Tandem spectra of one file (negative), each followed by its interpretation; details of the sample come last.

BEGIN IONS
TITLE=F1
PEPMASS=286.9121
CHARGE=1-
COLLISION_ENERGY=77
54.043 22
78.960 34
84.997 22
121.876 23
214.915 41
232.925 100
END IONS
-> Likely inorganic or metal-containing ion. This scan alone may not settle the call. Estimated probability 0.78. Elutes at 879 s.

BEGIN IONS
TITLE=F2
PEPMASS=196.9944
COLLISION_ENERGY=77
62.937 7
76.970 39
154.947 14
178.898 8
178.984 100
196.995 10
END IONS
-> Likely inorganic or metal-containing ion. This scan alone may not settle the call. Estimated probability 0.78. Elutes at 880 s.

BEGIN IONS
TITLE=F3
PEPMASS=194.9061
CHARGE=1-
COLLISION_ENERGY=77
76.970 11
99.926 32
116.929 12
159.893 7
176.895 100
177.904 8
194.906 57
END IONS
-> Likely inorganic or metal-containing ion. Estimated probability 0.80. Elutes at 880 s.

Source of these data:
Species: Escherichia coli
MS platform: Thermo Orbitrap Exploris 240
Run details: material: bacterial cell pellet; time: 0 h; strain: clinical isolate; dose: 4x MIC
Data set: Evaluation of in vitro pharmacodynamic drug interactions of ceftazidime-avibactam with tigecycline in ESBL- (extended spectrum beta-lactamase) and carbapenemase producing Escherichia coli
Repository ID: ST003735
